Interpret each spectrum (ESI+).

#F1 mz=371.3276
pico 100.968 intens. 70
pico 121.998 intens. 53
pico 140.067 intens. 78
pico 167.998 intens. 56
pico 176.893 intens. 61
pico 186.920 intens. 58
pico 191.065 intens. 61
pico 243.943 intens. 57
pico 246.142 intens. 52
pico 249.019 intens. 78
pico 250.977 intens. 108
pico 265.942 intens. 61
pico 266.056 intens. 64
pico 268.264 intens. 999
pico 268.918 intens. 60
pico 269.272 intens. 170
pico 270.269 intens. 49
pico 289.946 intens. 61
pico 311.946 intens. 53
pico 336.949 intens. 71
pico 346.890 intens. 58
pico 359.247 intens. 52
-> Composition C21H43N2O3+; not identified further. A better scan would help confirm this. Retention time: 328 s.

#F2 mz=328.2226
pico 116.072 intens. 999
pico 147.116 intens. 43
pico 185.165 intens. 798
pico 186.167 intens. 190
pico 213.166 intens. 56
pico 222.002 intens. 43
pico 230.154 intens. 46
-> Ion C16H30N3O4+, likely [M+H]+ of C16H29N3O4; structure open. A better scan would help confirm this. Retention time: 127 s.
Candidates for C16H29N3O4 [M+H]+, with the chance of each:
Ile-Val-Pro, CCC(C)C(N)C(=O)NC(C(=O)N1CCCC1C(=O)O)C(C)C (0.12)
Val-Leu-Pro, CC(C)CC(NC(=O)C(N)C(C)C)C(=O)N1CCCC1C(=O)O (0.11)
Val-Ile-Pro, CCC(C)C(NC(=O)C(N)C(C)C)C(=O)N1CCCC1C(=O)O (0.10)
Leu-Val-Pro, CC(C)CC(N)C(=O)NC(C(=O)N1CCCC1C(=O)O)C(C)C (0.10)
other (0.57)

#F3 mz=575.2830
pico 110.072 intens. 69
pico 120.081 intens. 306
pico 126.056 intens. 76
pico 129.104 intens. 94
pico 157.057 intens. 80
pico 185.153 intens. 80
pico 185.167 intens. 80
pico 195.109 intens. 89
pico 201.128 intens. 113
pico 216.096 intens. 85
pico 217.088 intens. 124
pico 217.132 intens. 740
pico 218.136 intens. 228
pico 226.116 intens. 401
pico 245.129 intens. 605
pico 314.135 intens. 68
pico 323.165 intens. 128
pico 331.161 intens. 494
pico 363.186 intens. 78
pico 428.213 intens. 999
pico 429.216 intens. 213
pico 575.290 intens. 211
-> Fragment formulas: 428.213 C18H30N5O7+, 245.129 C14H17N2O2+. Likely NC(=O)CCC(NC(=O)C1CCCN1C(=O)C1CCCN1C(=O)C(N)Cc1ccccc1)C(=O)NC(CO)C(=O)O or a close isomer (C27H38N6O8, [M+H]+). Retention time: 134 s.
Candidates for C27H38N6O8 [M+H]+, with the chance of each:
NC(=O)CCC(NC(=O)C1CCCN1C(=O)C1CCCN1C(=O)C(N)Cc1ccccc1)C(=O)NC(CO)C(=O)O (0.73)
other (0.27)

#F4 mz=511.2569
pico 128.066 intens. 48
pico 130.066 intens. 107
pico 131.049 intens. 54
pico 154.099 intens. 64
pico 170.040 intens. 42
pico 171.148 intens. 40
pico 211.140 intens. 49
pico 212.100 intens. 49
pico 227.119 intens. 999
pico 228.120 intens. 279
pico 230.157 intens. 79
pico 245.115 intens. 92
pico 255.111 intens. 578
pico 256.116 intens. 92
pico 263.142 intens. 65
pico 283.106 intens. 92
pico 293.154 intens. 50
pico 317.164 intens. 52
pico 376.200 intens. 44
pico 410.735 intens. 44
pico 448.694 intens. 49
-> Ion C27H35N4O6+, likely [M+H]+ of C27H34N4O6; structure open. A better scan would help confirm this. Retention time: 249 s.

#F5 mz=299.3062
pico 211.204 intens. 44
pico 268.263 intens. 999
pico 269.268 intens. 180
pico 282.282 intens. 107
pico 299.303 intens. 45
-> Tentative formulas, best first: C18H39N2O+, score 0.83. Top candidate: [M+H]+ of C18H38N2O. Assuming C18H39N2O+: assigned ions: 282.282 C18H36NO+, 268.263 C17H34NO+, 211.204 C14H27O+. Neutral losses: NH3 to 282.282, CH5N to 268.263. Retention time: 329 s.

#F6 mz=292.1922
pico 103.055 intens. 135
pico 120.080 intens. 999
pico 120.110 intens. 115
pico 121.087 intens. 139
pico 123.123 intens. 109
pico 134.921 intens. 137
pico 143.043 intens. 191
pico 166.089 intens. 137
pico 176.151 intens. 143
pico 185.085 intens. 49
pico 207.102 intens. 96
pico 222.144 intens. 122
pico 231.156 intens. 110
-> Ion C17H26NO3+, likely [M+H]+ of C17H25NO3; structure open. A better scan would help confirm this. Retention time: 314 s.
Candidates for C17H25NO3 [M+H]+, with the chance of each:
Phe-C8:0, CCCCCCCC(=O)NC(Cc1ccccc1)C(=O)O (0.27)
other (0.73)

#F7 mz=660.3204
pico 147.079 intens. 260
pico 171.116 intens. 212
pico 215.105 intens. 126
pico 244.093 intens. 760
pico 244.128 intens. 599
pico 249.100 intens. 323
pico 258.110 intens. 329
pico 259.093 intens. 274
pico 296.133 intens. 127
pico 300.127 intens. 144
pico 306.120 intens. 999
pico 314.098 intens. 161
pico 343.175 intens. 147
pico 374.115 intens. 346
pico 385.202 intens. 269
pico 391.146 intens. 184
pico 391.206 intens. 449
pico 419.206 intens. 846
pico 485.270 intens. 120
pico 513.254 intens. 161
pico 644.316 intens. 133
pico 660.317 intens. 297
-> Ion C27H46N7O12+, likely [M+H]+ of C27H45N7O12; structure open. A better scan would help confirm this. Retention time: 130 s.

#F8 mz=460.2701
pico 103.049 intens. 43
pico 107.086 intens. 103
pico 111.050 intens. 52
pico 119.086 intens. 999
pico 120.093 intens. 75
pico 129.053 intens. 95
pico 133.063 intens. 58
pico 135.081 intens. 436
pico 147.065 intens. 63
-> Composition C26H38NO6+; not identified further. A better scan would help confirm this. Retention time: 324 s.

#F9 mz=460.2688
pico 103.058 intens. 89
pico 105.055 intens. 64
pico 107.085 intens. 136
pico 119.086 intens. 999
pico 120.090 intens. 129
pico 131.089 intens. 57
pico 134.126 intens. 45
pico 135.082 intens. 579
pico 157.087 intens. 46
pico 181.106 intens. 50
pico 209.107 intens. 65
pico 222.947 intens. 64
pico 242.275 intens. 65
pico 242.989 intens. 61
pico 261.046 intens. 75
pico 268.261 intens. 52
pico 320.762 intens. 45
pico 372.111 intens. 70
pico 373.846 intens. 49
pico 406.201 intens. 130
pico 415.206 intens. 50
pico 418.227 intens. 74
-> Composition C26H38NO6+; not identified further. A better scan would help confirm this. Retention time: 325 s.

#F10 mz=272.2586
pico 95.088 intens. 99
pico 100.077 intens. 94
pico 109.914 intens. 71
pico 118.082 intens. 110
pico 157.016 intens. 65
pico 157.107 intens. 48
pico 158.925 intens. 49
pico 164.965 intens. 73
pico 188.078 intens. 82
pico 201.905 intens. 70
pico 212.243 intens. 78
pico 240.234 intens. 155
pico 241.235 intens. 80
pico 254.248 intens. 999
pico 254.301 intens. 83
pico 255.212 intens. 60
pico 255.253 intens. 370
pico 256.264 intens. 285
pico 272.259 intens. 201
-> Composition C16H34NO2+; not identified further. A better scan would help confirm this. Retention time: 302 s.
Candidates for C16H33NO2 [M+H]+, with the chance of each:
3-dehydrohexadecasphinganine, CCCCCCCCCCCCCC(=O)C(N)CO (0.15)
other (0.85)

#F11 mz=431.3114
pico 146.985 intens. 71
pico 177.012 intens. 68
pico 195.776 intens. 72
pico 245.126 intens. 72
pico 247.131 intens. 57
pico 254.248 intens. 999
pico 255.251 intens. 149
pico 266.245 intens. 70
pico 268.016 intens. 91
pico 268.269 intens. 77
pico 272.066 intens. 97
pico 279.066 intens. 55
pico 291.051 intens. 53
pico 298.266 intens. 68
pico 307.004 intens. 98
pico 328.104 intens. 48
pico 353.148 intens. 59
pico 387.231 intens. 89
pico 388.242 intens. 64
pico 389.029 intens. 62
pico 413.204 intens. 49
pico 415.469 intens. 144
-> Peaks explained: 254.248 C16H32NO+, 247.131 C10H19N2O5+. Ion formula probably C22H43N2O6+. Retention time: 315 s.

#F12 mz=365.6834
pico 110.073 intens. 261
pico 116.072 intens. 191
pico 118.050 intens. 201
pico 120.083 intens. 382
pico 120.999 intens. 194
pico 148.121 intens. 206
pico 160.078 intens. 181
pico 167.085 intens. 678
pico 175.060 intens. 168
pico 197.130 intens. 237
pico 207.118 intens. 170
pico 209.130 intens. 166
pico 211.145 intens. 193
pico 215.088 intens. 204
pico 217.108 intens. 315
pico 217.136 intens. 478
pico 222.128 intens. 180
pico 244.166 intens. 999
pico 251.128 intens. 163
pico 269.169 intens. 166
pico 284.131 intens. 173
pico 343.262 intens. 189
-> Fragments with one fitting formula: 118.050 C4H8NO3+, 116.072 C5H10NO2+. Retention time: 174 s.

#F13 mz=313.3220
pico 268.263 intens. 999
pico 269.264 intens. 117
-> [M+H]+ of C19H40N2O; a weak lead is N-[3-(dimethylamino)propyl]tetradecanamide, CCCCCCCCCCCCCC(=O)NCCCN(C)C or something close to it. A better scan would help confirm this. Retention time: 334 s.
Candidates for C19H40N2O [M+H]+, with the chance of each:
N-[3-(dimethylamino)propyl]tetradecanamide, CCCCCCCCCCCCCC(=O)NCCCN(C)C (0.65)
other (0.35)

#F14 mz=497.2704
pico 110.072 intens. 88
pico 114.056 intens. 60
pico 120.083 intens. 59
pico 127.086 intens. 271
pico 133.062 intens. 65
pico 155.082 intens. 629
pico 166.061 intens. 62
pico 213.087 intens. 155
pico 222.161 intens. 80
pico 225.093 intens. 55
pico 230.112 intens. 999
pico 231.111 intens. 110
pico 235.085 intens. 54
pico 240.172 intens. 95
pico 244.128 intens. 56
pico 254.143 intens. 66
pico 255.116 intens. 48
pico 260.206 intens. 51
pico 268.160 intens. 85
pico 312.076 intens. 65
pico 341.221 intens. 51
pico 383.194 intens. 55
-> Assigned ions: 240.172 C12H22N3O2+, 155.082 C7H11N2O2+, 127.086 C6H11N2O+. Ion formula probably C22H37N6O7+. Retention time: 127 s.
Candidates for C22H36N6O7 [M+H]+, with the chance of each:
CCC(C)C(NC(=O)C1CCCN1C(=O)CN)C(=O)N1CCCC1C(=O)NC(CC(N)=O)C(=O)O (0.20)
CCC(C)C(NC(=O)C1CCCN1C(=O)CN)C(=O)NC(CC(N)=O)C(=O)N1CCCC1C(=O)O (in silico) (0.03)
CCC(C)C(NC(=O)CNC(=O)C1CCCN1)C(=O)N1CCCC1C(=O)NC(CC(N)=O)C(=O)O (in silico) (0.03)
other (0.74)

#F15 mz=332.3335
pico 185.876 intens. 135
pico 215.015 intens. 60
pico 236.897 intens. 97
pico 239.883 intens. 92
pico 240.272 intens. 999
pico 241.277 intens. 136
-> Composition C23H42N+; not identified further. A better scan would help confirm this. Some main peaks are unassigned, so the spectrum may be mixed. Retention time: 393 s.

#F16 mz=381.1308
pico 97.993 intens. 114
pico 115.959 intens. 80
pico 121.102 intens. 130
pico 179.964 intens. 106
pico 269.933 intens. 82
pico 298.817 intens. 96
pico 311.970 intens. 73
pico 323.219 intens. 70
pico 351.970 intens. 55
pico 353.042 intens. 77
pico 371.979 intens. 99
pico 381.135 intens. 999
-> Composition C20H22NaO6+; not identified further. Another ion of the same compound would help confirm this. Retention time: 340 s.

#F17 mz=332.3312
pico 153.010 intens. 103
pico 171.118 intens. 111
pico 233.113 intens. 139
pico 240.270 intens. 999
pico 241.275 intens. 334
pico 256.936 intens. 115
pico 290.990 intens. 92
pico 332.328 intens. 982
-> Tentative formulas, best first: C23H42N+, score 0.74. Retention time: 394 s.

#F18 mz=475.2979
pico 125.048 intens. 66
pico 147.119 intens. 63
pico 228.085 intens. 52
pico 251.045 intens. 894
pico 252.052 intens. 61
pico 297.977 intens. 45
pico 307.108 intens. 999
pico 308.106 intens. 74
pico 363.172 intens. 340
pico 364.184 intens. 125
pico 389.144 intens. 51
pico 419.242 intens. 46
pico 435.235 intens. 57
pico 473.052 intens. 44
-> Fragments: 307.108 C16H20O4P+, 251.045 C12H12O4P+. Ion C28H44O4P+, likely [M+H]+ of C28H43O4P; structure open. Likely class: Organic phosphoric acids and derivatives. Retention time: 432 s.
Candidates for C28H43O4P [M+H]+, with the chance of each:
bis(2,4-ditert-butylphenyl) hydrogen phosphate, CC(C)(C)c1ccc(OP(=O)(O)Oc2ccc(C(C)(C)C)cc2C(C)(C)C)c(C(C)(C)C)c1 (0.30)
bis(2,6-ditert-butylphenyl) hydrogen phosphate, CC(C)(C)c1cccc(C(C)(C)C)c1OP(=O)(O)Oc1c(C(C)(C)C)cccc1C(C)(C)C (0.07)
CC(C)(C)CC(C)(C)c1ccc(OP(=O)(O)Oc2ccc(C(C)(C)CC(C)(C)C)cc2)cc1 (0.04)
bis(3,5-ditert-butylphenyl) hydrogen phosphate, CC(C)(C)c1cc(OP(=O)(O)Oc2cc(C(C)(C)C)cc(C(C)(C)C)c2)cc(C(C)(C)C)c1 (0.03)
other (0.56)

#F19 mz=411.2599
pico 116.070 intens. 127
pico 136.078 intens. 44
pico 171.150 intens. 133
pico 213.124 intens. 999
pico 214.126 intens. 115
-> Fragment formulas: 213.124 C10H17N2O3+, 171.150 C9H19N2O+, 116.070 C5H10NO2+. [M+H]+ of C20H34N4O5; a weak lead is CC(C)C(N)C(=O)NC(C(=O)N1CCCC1C(=O)N1CCCC1C(=O)O)C(C)C or something close to it. Retention time: 134 s.
Candidates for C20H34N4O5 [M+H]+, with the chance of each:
CC(C)C(N)C(=O)NC(C(=O)N1CCCC1C(=O)N1CCCC1C(=O)O)C(C)C (0.44)
other (0.56)

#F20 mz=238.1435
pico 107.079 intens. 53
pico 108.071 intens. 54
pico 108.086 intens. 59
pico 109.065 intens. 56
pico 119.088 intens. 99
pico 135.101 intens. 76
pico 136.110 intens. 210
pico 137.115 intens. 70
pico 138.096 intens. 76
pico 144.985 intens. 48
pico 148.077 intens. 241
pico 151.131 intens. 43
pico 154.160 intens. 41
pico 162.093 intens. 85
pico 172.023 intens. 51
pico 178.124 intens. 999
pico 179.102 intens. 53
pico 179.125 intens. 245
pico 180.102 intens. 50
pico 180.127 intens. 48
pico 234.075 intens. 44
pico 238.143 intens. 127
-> Ion C13H20NO3+, likely [M+H]+ of C13H19NO3; structure open. A better scan would help confirm this. Retention time: 277 s.

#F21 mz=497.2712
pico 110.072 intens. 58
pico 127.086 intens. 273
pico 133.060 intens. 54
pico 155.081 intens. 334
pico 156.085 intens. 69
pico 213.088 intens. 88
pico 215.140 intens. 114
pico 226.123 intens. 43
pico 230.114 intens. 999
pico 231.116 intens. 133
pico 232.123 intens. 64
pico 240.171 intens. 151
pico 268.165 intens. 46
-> Main product ions: 240.171 C12H22N3O2+, 230.114 C9H16N3O4+, 215.140 C10H19N2O3+, 155.081 C7H11N2O2+, 127.086 C6H11N2O+, 110.072 C5H8N3+. [M+H]+ of C22H36N6O7; a weak lead is CCC(C)C(NC(=O)C1CCCN1C(=O)CN)C(=O)N1CCCC1C(=O)NC(CC(N)=O)C(=O)O or something close to it. Retention time: 132 s.
Candidates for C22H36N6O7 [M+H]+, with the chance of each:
CCC(C)C(NC(=O)C1CCCN1C(=O)CN)C(=O)N1CCCC1C(=O)NC(CC(N)=O)C(=O)O (0.30)
CC(C)CC(NC(=O)C1CCCN1C(=O)CN)C(=O)N1CCCC1C(=O)NC(CC(N)=O)C(=O)O (in silico) (0.10)
other (0.60)

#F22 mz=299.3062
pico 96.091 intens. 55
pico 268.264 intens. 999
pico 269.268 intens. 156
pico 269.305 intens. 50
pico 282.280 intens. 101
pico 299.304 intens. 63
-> Tentative formulas, best first: C18H39N2O+, score 0.77. Top candidate: [M+H]+ of C18H38N2O. Neutral losses: NH3 to 282.280, CH5N to 268.264. Retention time: 330 s.

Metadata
Source: Vibrio coralliilyticus
Instrument: maXis
Setting: 28 °C
Treatment: monoculture
Material: bacterial culture
Method: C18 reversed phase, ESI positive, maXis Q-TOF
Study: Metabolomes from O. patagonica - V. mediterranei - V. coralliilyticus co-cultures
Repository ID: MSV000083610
